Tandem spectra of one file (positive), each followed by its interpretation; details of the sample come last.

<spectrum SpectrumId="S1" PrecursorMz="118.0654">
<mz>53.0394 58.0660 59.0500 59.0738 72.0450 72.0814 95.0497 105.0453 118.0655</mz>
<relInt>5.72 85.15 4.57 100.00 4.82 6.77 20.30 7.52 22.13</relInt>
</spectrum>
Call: Ion formula C8H8N+; adduct and structure open. Retention 54 s.

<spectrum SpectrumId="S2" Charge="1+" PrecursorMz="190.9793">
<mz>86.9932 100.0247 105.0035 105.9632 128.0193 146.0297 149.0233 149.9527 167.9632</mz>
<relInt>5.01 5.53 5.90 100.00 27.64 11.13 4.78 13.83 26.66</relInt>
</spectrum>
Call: Likely inorganic or metal-containing ion. This scan alone may not settle the call. Confidence 0.78. Retention 41 s.

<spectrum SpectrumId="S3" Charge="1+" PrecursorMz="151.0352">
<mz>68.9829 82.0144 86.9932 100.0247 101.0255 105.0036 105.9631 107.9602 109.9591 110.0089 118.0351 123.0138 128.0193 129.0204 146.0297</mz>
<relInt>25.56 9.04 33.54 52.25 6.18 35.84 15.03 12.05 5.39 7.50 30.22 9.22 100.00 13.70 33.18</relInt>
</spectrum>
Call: Reads as magnesium adduct ion (MgC5H7N2O2+). Confidence 0.79. Retention 42 s.

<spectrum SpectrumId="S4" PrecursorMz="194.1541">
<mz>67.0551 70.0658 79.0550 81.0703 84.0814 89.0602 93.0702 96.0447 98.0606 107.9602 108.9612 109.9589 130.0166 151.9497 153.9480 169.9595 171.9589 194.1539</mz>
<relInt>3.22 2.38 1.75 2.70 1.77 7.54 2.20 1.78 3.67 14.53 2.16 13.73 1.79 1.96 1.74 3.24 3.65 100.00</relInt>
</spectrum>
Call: Tentative composition C12H20NO+. This spectrum alone may not be enough to confirm it. Retention 51 s.

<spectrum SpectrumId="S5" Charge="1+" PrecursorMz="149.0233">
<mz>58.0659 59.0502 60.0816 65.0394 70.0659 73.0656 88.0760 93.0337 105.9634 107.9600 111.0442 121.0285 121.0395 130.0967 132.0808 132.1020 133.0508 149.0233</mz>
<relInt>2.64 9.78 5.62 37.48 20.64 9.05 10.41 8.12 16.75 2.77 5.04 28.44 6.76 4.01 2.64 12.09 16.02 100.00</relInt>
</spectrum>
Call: Losses from the precursor: CO to 121.0285. By mass alone: 93.0337 C6H5O+. Retention 46 s.

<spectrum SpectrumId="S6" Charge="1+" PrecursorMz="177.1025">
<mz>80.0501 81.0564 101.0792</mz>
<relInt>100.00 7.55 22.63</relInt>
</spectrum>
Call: Tentative composition C10H13N2O+. Confidence 0.56. Retention 63 s.
Candidates for C10H12N2O [M+H]+, with the chance of each: cotinine, CN1C(=O)CCC1c1cccnc1, p=0.26 | N-(1H-pyrrol-3-ylmethyl)pent-4-ynamide, C#CCCC(=O)NCc1cc[nH]c1, p=0.07 | not listed, p=0.67
Peak formulas, by exact mass: 80.0501 = C5H6N+ (C5H7NO lost)

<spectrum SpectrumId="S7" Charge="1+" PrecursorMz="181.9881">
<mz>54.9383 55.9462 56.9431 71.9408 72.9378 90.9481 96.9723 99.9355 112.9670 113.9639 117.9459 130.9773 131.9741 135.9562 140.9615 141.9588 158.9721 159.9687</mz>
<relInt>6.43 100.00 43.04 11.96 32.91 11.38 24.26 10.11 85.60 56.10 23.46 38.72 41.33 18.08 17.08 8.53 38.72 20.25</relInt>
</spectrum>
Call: Likely inorganic or metal-containing ion. Confidence 0.80. Retention 38 s.

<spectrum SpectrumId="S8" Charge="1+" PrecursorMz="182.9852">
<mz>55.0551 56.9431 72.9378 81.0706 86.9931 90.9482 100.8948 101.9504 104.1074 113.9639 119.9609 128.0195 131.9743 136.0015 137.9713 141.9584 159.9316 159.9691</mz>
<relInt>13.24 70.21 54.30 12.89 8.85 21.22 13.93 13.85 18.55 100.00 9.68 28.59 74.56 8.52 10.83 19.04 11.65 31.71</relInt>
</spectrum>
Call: Unknown. Retention 56 s.

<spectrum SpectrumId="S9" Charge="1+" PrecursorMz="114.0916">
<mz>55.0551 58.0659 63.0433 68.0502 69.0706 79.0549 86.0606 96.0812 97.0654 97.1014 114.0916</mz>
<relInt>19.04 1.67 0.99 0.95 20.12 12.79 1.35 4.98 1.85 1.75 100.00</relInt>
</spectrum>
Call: [M+H]+ of C6H11NO; best candidate, uncertain: Caprolactam, OC1=NCCCCC1. Confidence 0.55. Retention 41 s.
Candidates for C6H11NO [M+H]+, with the chance of each: Caprolactam, OC1=NCCCCC1, p=0.55 | Cyclohexanone oxime, ON=C1CCCCC1, p=0.07 | not listed, p=0.38
Peak formulas, by exact mass: 55.0551 = C4H7+ (C2H5NO lost) | 58.0659 = C3H8N+ (C3H4O lost) | 68.0502 = C4H6N+ (C2H6O lost) | 69.0706 = C5H9+ (CH3NO lost) | 79.0549 = C6H7+ (H2O + NH3 lost) | 86.0606 = C4H8NO+ (C2H4 lost) | 96.0812 = C6H10N+ (H2O lost) | 97.0654 = C6H9O+ (NH3 lost) | 114.0916 = C6H12NO+ precursor

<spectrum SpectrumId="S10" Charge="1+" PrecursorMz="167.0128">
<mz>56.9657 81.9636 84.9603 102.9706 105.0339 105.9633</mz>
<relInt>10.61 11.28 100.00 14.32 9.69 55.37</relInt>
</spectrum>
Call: Likely inorganic or metal-containing ion. Confidence 0.80. Retention 42 s.

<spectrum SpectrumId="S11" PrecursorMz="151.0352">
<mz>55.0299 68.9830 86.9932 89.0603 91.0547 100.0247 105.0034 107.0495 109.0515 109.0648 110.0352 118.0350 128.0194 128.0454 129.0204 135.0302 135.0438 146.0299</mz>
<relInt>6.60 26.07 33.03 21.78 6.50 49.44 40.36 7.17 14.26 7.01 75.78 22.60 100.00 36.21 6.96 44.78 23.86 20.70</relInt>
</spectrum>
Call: Reads as magnesium adduct ion (MgC5H7N2O2+). This scan alone may not settle the call. Confidence 0.77. Retention 52 s.

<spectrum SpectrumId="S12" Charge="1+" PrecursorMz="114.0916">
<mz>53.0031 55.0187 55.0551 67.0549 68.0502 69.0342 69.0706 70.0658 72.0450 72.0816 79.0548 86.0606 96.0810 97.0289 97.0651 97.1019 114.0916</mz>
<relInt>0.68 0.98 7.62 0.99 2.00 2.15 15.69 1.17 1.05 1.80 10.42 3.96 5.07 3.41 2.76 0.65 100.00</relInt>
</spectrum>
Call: [M+H]+ of C6H11NO; best candidate, uncertain: Caprolactam, OC1=NCCCCC1. Confidence 0.54. Retention 51 s.
Candidates for C6H11NO [M+H]+, with the chance of each: Caprolactam, OC1=NCCCCC1, p=0.54 | Cyclohexanone oxime, ON=C1CCCCC1, p=0.07 | not listed, p=0.39
Peak formulas, by exact mass: 53.0031 = C3HO+ (C3H11N lost) | 55.0187 = C3H3O+ (C3H9N lost) | 55.0551 = C4H7+ (C2H5NO lost) | 67.0549 = C5H7+ (CH5NO lost) | 68.0502 = C4H6N+ (C2H6O lost) | 69.0342 = C4H5O+ (C2H7N lost) | 69.0706 = C5H9+ (CH3NO lost) | 70.0658 = C4H8N+ (C2H4O lost) | 72.0450 = C3H6NO+ (C3H6 lost) | 72.0816 = C4H10N+ (C2H2O lost) | 79.0548 = C6H7+ (H2O + NH3 lost) | 86.0606 = C4H8NO+ (C2H4 lost) | 96.0810 = C6H10N+ (H2O lost) | 97.0651 = C6H9O+ (NH3 lost) | 114.0916 = C6H12NO+ precursor

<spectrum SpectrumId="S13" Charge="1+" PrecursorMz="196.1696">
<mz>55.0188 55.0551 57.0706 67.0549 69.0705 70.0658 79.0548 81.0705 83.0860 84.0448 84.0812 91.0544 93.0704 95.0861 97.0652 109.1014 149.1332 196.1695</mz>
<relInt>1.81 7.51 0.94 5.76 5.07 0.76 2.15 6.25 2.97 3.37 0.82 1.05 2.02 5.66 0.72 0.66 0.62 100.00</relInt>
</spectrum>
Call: Likely formula C12H21NO ([M+H]+, ion C12H22NO+). Confidence 0.75. Retention 61 s.
Candidates for C12H21NO [M+H]+, with the chance of each: 5-[(E)-oct-1-enyl]pyrrolidin-2-one, CCCCCCC=CC1CCC(=O)N1, p=0.17 | not listed, p=0.83
Peak formulas, by exact mass: 55.0188 = C3H3O+ (C9H19N lost) | 55.0551 = C4H7+ (C8H15NO lost) | 57.0706 = C4H9+ (C8H13NO lost) | 67.0549 = C5H7+ (C7H15NO lost) | 69.0705 = C5H9+ (C7H13NO lost) | 70.0658 = C4H8N+ (C8H14O lost) | 79.0548 = C6H7+ (C6H15NO lost) | 81.0705 = C6H9+ (C6H13NO lost) | 83.0860 = C6H11+ (C6H11NO lost) | 84.0448 = C4H6NO+ (C8H16 lost) | 84.0812 = C5H10N+ (C7H12O lost) | 91.0544 = C7H7+ (C5H15NO lost) | 93.0704 = C7H9+ (C5H13NO lost) | 95.0861 = C7H11+ (C5H11NO lost) | 97.0652 = C6H9O+ (C6H13N lost) | 109.1014 = C8H13+ (C4H9NO lost) | 149.1332 = C11H17+ (CH5NO lost) | 196.1695 = C12H22NO+ precursor

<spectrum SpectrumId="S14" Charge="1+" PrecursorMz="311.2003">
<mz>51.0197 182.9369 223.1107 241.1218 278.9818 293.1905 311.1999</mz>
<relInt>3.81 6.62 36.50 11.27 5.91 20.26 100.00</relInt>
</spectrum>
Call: Ion formula C21H27O2+; adduct and structure open. This scan alone may not settle the call. Retention 57 s.

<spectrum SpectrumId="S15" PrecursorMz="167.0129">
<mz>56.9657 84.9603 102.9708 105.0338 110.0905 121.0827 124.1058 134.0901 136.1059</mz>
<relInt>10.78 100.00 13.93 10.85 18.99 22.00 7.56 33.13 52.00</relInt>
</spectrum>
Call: Likely inorganic or metal-containing ion. This scan alone may not settle the call. Confidence 0.78. Retention 52 s.

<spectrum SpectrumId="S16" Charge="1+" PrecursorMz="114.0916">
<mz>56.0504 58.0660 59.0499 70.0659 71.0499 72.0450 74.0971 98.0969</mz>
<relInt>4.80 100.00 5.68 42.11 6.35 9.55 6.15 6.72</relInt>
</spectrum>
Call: Likely formula C6H11NO ([M+H]+, ion C6H12NO+). Confidence 0.75. Retention 56 s.
Peak formulas, by exact mass: 56.0504 = C3H6N+ (C3H6O lost) | 58.0660 = C3H8N+ (C3H4O lost) | 59.0499 = C3H7O+ (C3H5N lost) | 70.0659 = C4H8N+ (C2H4O lost) | 71.0499 = C4H7O+ (C2H5N lost) | 72.0450 = C3H6NO+ (C3H6 lost)

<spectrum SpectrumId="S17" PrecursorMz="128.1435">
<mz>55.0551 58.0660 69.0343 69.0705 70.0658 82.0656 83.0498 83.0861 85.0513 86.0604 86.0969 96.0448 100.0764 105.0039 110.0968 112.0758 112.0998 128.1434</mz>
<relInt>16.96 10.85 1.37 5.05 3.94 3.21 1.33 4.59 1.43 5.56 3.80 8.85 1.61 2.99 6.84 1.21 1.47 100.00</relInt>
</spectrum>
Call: Tentative composition C8H18N+. This scan alone may not settle the call. Confidence 0.78. Retention 55 s.
Peak formulas, by exact mass: 55.0551 = C4H7+ (C4H11N lost) | 58.0660 = C3H8N+ (C5H10 lost) | 69.0705 = C5H9+ (C3H9N lost) | 70.0658 = C4H8N+ (C4H10 lost) | 83.0861 = C6H11+ (C2H7N lost) | 86.0969 = C5H12N+ (C3H6 lost) | 128.1434 = C8H18N+ precursor

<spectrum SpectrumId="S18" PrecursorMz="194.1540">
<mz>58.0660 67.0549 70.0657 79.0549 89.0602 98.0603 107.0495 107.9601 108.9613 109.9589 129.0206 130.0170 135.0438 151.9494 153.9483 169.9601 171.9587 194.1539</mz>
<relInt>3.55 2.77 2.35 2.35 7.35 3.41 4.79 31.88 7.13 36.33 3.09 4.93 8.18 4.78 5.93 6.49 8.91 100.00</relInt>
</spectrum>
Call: Ion formula C12H20NO+; adduct and structure open. This scan alone may not settle the call. Retention 41 s.

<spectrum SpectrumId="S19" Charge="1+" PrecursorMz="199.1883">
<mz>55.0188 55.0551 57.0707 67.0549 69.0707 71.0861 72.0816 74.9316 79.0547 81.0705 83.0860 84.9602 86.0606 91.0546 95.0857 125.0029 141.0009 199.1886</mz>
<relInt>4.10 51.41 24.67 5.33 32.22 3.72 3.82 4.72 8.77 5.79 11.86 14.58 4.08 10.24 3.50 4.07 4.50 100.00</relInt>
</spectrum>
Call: Ion formula C12H24NO+; adduct and structure open. What was isolated is the M+1 isotope of that ion. Confidence 0.98. Retention 54 s.

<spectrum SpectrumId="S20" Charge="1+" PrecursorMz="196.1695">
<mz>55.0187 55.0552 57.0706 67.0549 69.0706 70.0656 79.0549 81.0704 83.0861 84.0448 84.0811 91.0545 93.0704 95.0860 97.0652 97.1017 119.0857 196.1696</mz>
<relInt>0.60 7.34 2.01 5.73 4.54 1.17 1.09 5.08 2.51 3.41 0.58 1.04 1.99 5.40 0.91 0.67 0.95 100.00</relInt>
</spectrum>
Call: Likely formula C12H21NO ([M+H]+, ion C12H22NO+). Confidence 0.75. Retention 40 s.
Candidates for C12H21NO [M+H]+, with the chance of each: 5-[(E)-oct-1-enyl]pyrrolidin-2-one, CCCCCCC=CC1CCC(=O)N1, p=0.17 | not listed, p=0.83
Peak formulas, by exact mass: 55.0187 = C3H3O+ (C9H19N lost) | 55.0552 = C4H7+ (C8H15NO lost) | 57.0706 = C4H9+ (C8H13NO lost) | 67.0549 = C5H7+ (C7H15NO lost) | 69.0706 = C5H9+ (C7H13NO lost) | 70.0656 = C4H8N+ (C8H14O lost) | 79.0549 = C6H7+ (C6H15NO lost) | 81.0704 = C6H9+ (C6H13NO lost) | 83.0861 = C6H11+ (C6H11NO lost) | 84.0448 = C4H6NO+ (C8H16 lost) | 84.0811 = C5H10N+ (C7H12O lost) | 91.0545 = C7H7+ (C5H15NO lost) | 93.0704 = C7H9+ (C5H13NO lost) | 95.0860 = C7H11+ (C5H11NO lost) | 97.0652 = C6H9O+ (C6H13N lost) | 97.1017 = C7H13+ (C5H9NO lost) | 119.0857 = C9H11+ (C3H11NO lost) | 196.1696 = C12H22NO+ precursor

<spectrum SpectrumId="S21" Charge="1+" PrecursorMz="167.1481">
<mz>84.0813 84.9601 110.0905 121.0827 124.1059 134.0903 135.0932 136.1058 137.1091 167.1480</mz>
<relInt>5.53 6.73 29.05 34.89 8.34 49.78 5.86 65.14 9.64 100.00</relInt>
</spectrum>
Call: Losses from the precursor: CH5N to 136.1058. Retention 47 s.

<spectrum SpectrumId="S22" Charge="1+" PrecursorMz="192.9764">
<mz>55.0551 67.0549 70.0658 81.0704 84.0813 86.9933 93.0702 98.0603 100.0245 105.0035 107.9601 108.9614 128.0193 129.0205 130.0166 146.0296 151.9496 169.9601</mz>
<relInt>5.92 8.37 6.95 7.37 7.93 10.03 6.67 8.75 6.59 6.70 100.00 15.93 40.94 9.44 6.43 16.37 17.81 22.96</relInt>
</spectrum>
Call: No annotation. Retention 54 s.

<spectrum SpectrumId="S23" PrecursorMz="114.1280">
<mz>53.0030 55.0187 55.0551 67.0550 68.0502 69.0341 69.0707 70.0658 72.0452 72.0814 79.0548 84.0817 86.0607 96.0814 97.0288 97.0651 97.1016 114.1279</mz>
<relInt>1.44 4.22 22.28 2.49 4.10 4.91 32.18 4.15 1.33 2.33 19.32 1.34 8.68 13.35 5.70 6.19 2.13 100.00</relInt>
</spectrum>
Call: Likely formula C7H15N ([M+H]+, ion C7H16N+). Retention 53 s.

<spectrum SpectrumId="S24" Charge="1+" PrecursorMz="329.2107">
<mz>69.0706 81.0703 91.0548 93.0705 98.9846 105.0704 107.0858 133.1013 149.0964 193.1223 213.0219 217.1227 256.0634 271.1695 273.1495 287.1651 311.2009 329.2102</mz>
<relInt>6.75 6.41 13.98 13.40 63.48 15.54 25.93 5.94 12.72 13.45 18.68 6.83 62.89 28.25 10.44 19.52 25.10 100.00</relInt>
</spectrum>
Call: Likely formula C21H28O3 ([M+H]+, ion C21H29O3+). Confidence 0.78. Retention 54 s.
Candidates for C21H28O3 [M+H]+, with the chance of each: CCCCCc1cc(O)c2c(c1)OC(C)(C)C1=C2CC(C)CC1=O, p=0.19 | CCCCCc1cc(O)c2c(c1)OC(C)(C)C1=C2C(=O)C(C)CC1, p=0.04 | not listed, p=0.77
Peak formulas, by exact mass: 69.0706 = C5H9+ | 81.0703 = C6H9+ | 91.0548 = C7H7+ | 93.0705 = C7H9+ | 105.0704 = C8H9+ | 107.0858 = C8H11+ | 133.1013 = C10H13+ (C11H16O3 lost) | 149.0964 = C10H13O+ (C11H16O2 lost) | 193.1223 = C12H17O2+ (C9H12O lost) | 217.1227 = C14H17O2+ (C7H12O lost) | 271.1695 = C18H23O2+ (C3H6O lost) | 273.1495 = C17H21O3+ (C4H8 lost) | 287.1651 = C18H23O3+ (C3H6 lost) | 311.2009 = C21H27O2+ (H2O lost) | 329.2102 = C21H29O3+ precursor

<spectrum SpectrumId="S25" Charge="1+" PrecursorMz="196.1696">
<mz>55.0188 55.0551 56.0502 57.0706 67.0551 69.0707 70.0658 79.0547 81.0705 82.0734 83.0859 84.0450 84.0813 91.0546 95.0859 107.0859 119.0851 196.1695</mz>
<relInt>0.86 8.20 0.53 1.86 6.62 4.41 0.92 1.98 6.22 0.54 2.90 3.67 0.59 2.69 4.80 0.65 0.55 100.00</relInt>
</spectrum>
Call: Likely formula C12H21NO ([M+H]+, ion C12H22NO+). Confidence 0.75. Retention 51 s.
Candidates for C12H21NO [M+H]+, with the chance of each: 5-[(E)-oct-1-enyl]pyrrolidin-2-one, CCCCCCC=CC1CCC(=O)N1, p=0.17 | not listed, p=0.83
Peak formulas, by exact mass: 55.0188 = C3H3O+ (C9H19N lost) | 55.0551 = C4H7+ (C8H15NO lost) | 56.0502 = C3H6N+ (C9H16O lost) | 57.0706 = C4H9+ (C8H13NO lost) | 67.0551 = C5H7+ (C7H15NO lost) | 69.0707 = C5H9+ (C7H13NO lost) | 70.0658 = C4H8N+ (C8H14O lost) | 79.0547 = C6H7+ (C6H15NO lost) | 81.0705 = C6H9+ (C6H13NO lost) | 83.0859 = C6H11+ (C6H11NO lost) | 84.0450 = C4H6NO+ (C8H16 lost) | 84.0813 = C5H10N+ (C7H12O lost) | 91.0546 = C7H7+ (C5H15NO lost) | 95.0859 = C7H11+ (C5H11NO lost) | 107.0859 = C8H11+ (C4H11NO lost) | 119.0851 = C9H11+ (C3H11NO lost) | 196.1695 = C12H22NO+ precursor

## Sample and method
Study organism: Water
Sample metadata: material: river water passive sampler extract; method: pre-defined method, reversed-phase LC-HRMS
